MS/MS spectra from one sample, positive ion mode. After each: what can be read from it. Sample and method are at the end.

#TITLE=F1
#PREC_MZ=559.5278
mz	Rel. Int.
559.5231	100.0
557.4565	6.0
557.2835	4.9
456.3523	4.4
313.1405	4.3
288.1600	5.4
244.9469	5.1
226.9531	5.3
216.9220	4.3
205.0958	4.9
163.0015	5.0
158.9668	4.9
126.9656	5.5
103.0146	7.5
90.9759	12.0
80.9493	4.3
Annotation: Likely inorganic or metal-containing ion. A better scan would help confirm this. Confidence 0.71. RT = 681 s

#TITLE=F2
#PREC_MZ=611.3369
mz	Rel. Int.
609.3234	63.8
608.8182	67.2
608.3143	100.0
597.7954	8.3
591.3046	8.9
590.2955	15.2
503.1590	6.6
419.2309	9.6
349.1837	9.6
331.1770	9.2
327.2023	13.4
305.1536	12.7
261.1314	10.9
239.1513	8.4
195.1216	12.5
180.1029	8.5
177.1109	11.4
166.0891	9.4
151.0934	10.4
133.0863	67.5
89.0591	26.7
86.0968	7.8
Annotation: Tentative composition C33H45N4O7+. The selected precursor is its M+2 isotope peak. Confidence 0.63. RT = 228 s

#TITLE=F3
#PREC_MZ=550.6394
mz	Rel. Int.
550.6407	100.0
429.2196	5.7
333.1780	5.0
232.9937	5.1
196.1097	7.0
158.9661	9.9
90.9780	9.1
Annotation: Likely inorganic or metal-containing ion. A better scan would help confirm this. Confidence 0.77. RT = 720 s

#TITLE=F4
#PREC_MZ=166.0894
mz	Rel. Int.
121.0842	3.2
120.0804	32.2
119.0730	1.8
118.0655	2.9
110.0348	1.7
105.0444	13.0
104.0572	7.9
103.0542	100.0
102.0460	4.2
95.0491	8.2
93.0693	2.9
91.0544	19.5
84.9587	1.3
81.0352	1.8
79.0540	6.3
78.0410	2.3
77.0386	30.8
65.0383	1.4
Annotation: [M+H]+ of C9H11NO2; a weak lead is Phenylalanine, NC(Cc1ccccc1)C(=O)O or something close to it. Confidence 0.53. RT = 33 s.
Candidates for C9H11NO2 [M+H]+, with the chance of each: Phenylalanine, NC(Cc1ccccc1)C(=O)O 0.36 | something else 0.64
Assigned peaks: 77.0386 = C6H5+ loss of C3H7NO2 | 79.0540 = C6H7+ loss of C3H5NO2 | 91.0544 = C7H7+ loss of C2H5NO2 | 95.0491 = C6H7O+ loss of C3H5NO | 103.0542 = C8H7+ loss of CH5NO2 | 120.0804 = C8H10N+ loss of CH2O2

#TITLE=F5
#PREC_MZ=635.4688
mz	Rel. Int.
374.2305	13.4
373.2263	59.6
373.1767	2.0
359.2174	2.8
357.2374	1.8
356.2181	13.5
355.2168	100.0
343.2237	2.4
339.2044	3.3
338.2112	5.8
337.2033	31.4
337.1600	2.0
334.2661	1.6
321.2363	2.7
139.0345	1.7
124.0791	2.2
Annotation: Tentative composition C36H68KO6+. This ion alone may not settle the call. Much of the strong signal is not assigned to this ion. RT = 442 s

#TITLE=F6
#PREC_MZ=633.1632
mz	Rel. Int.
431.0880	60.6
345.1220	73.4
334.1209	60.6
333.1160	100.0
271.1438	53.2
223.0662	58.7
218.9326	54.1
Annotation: Likely siloxane background ion. A better scan would help confirm this. Confidence 0.93. RT = 546 s

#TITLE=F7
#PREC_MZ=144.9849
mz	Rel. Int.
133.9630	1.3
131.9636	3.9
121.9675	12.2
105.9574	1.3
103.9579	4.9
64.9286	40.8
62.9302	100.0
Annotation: Likely inorganic or metal-containing ion. Confidence 0.80. RT = 727 s

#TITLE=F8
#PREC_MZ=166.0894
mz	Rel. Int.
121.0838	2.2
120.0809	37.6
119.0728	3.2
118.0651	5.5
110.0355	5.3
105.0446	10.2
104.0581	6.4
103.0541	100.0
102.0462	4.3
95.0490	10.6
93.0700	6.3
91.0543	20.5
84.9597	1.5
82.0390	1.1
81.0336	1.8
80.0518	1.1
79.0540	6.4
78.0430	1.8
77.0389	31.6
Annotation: [M+H]+ of C9H11NO2; a weak lead is Phenylalanine, NC(Cc1ccccc1)C(=O)O or something close to it. Confidence 0.53. RT = 30 s.
Candidates for C9H11NO2 [M+H]+, with the chance of each: Phenylalanine, NC(Cc1ccccc1)C(=O)O 0.36 | something else 0.64
Assigned peaks: 77.0389 = C6H5+ loss of C3H7NO2 | 79.0540 = C6H7+ loss of C3H5NO2 | 91.0543 = C7H7+ loss of C2H5NO2 | 93.0700 = C7H9+ loss of C2H3NO2 | 95.0490 = C6H7O+ loss of C3H5NO | 103.0541 = C8H7+ loss of CH5NO2 | 118.0651 = C8H8N+ loss of CH4O2 | 120.0809 = C8H10N+ loss of CH2O2

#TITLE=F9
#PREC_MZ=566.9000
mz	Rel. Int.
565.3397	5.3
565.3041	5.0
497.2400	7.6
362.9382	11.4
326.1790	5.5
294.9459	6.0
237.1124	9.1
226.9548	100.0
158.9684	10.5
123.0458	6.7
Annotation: Likely inorganic or metal-containing ion. A better scan would help confirm this. Confidence 0.72. RT = 692 s

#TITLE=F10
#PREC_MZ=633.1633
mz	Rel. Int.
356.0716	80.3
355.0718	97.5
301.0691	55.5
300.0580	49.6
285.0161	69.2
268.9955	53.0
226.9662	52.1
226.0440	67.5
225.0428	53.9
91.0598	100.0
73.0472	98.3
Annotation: Likely siloxane background ion. A better scan would help confirm this. Confidence 0.93. RT = 540 s

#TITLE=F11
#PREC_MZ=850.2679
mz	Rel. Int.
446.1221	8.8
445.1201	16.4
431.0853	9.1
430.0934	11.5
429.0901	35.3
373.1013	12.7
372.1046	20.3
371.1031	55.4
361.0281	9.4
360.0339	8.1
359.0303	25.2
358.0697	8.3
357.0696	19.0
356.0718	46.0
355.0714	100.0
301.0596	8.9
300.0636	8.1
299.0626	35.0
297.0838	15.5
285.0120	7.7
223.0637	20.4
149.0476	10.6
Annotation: Likely siloxane background ion. Confidence 0.95. RT = 626 s

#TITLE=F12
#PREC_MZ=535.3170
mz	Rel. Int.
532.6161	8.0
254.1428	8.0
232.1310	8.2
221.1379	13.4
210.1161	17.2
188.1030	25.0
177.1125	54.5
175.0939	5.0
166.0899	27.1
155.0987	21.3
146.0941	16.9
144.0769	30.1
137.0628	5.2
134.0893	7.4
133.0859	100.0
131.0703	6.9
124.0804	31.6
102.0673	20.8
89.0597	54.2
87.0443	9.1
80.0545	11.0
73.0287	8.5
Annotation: Tentative composition C30H44N2NaO5+. This ion alone may not settle the call. Confidence 0.60. RT = 262 s.
Assigned peaks: 73.0287 = C3H5O2+ | 87.0443 = C4H7O2+ | 131.0703 = C6H11O3+ | 144.0769 = C8H11NNa+ | 175.0939 = C8H15O4+ | 188.1030 = C10H15NNaO+

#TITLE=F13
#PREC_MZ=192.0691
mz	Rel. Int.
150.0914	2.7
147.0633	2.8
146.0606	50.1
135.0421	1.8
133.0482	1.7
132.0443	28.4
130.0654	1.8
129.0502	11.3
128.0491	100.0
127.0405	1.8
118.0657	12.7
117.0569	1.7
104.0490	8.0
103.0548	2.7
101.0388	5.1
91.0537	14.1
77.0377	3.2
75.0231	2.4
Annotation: Reads as calcium adduct ion (CaC7H12N4+). Confidence 0.59. RT = 158 s

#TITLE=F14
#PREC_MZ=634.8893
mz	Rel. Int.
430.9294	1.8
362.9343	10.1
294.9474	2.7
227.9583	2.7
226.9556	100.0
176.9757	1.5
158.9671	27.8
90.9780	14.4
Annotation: Likely inorganic or metal-containing ion. Confidence 0.80. RT = 728 s

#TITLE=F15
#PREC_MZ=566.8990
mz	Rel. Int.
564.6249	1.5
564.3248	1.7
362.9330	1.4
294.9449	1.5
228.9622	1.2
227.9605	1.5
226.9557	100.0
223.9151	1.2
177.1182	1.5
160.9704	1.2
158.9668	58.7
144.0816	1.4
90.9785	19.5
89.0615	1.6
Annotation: Likely inorganic or metal-containing ion. Confidence 0.80. RT = 729 s

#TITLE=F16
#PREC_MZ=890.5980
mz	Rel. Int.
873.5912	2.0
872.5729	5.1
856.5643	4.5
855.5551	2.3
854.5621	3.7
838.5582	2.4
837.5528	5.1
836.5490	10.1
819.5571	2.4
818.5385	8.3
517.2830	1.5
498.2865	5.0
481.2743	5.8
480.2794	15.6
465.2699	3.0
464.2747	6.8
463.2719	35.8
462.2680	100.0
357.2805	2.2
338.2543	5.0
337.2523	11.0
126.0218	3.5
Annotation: [M+H]+ of C50H83NO10S; a weak lead is CC(CCC(=O)OC1CCC2(C)C(C1)CC(O)C1C2CC(O)C2(C)C(C(C)CCC(=O)NCCS(=O)(=O)O)CCC12)C1CCC2C3C(O)CC4CC(O)CCC4(C)C3CCC12C or something close to it. Confidence 0.50. RT = 438 s.
Assigned peaks: 818.5385 = C50H76NO6S+ loss of H8O4 | 836.5490 = C50H78NO7S+ loss of 3 H2O | 837.5528 = C47H81O10S+ loss of C3H3N | 872.5729 = C50H82NO9S+ loss of H2O

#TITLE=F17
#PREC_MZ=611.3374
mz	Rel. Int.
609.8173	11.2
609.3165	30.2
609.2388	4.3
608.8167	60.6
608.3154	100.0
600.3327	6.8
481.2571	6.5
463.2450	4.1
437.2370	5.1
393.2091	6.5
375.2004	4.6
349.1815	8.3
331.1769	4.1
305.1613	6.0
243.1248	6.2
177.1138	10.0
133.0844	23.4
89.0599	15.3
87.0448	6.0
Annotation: Tentative composition C33H45N4O7+. The selected precursor is its M+2 isotope peak. RT = 230 s

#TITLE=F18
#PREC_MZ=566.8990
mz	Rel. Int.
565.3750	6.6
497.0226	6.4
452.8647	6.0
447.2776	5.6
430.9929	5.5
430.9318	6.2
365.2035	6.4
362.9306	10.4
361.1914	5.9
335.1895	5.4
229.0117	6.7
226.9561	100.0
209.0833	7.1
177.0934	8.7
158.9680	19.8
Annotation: Likely inorganic or metal-containing ion. A better scan would help confirm this. Confidence 0.58. RT = 695 s

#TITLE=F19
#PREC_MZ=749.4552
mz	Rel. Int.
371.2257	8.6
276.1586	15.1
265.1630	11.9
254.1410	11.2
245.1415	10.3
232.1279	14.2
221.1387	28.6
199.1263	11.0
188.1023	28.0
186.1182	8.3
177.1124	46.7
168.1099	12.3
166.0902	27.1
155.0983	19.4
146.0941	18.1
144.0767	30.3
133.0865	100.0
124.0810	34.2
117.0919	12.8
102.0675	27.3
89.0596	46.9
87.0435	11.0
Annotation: Tentative composition C34H69O17+. This ion alone may not settle the call. Confidence 0.56. RT = 309 s.
Assigned peaks: 87.0435 = C4H7O2+ | 89.0596 = C4H9O2+ | 117.0919 = C6H13O2+ | 221.1387 = C10H21O5+ | 265.1630 = C12H25O6+ | 371.2257 = C16H35O9+

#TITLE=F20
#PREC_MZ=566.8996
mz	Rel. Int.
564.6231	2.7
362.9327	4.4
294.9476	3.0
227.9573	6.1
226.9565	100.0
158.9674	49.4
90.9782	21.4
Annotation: Likely inorganic or metal-containing ion. Confidence 0.80. RT = 727 s

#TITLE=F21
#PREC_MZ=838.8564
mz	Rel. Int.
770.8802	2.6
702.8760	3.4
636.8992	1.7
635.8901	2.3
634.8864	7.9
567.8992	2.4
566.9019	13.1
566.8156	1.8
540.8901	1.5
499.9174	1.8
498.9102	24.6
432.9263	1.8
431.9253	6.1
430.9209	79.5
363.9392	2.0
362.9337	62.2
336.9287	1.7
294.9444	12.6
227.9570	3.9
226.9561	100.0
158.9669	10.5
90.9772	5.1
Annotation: Reads as salt cluster ion (C12H8O20F6Na11+). Confidence 0.89. RT = 728 s

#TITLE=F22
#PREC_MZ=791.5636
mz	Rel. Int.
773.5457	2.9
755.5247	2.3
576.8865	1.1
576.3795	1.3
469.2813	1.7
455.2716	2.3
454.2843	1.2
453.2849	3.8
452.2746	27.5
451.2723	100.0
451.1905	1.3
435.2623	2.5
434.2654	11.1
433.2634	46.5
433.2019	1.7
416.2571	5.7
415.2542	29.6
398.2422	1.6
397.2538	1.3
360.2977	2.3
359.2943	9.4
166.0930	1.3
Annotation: Composition C48H80KO6+; not identified further. This ion alone may not settle the call. Much of the strong signal is not assigned to this ion. RT = 416 s

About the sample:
Source: Homo sapiens
MS platform: maXis
Preparation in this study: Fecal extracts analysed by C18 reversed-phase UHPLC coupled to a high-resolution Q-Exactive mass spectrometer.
Sample: clinical group: ulcerative colitis; material: feces
Data set: IBD Severity Part 2 Human Samples
